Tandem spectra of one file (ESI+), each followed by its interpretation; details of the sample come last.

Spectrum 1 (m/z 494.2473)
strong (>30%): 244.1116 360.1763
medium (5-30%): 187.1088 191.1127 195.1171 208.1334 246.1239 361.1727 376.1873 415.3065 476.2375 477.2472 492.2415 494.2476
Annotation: Precursor loses H2O to 476.2375. Formula candidates: C22H37N3NaO8+ (score 0.28, explains 75%). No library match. Observed at 6.4 min.

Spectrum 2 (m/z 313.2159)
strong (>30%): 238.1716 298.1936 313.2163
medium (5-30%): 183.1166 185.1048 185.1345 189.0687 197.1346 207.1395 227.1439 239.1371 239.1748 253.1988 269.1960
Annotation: Composition C21H29O2+; not identified further. Observed at 6.5 min.

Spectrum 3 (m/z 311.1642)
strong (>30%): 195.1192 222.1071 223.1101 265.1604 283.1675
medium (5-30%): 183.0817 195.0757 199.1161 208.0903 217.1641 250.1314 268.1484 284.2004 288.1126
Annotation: Best ion formula, uncertain: C20H23O3+. Observed at 6.6 min.

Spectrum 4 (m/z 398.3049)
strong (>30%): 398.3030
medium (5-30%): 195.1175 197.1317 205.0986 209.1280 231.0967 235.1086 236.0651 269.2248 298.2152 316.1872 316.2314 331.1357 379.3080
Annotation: Best ion formula, uncertain: C26H40NO2+. Observed at 6.6 min.

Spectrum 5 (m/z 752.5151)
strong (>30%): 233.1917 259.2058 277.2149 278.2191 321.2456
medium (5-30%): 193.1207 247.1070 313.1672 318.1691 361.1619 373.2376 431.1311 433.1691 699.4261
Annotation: Best ion formula, uncertain: C38H74NO13+. Observed at 6.7 min.

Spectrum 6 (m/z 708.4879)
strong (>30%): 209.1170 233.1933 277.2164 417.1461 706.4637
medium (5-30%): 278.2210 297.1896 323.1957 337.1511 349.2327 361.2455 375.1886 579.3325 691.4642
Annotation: Best ion formula, uncertain: C36H70NO12+. Observed at 6.7 min.

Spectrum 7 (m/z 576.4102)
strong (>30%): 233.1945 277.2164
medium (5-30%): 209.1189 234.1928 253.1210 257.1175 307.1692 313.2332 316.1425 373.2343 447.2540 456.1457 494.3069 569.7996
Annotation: Best ion formula, uncertain: C30H58NO9+. Much of the strong signal is not assigned to this ion. Observed at 6.8 min.

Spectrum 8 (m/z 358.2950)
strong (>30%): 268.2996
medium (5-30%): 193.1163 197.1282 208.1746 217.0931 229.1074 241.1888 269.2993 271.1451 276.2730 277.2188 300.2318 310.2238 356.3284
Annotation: Best ion formula, uncertain: C20H40NO4+. Observed at 7.8 min.

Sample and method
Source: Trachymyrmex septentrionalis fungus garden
MS platform: maXis
Sample: material: fungus garden; method: C18 reversed phase, ESI, maXis Q-TOF; extract: dichloromethane/methanol
Study: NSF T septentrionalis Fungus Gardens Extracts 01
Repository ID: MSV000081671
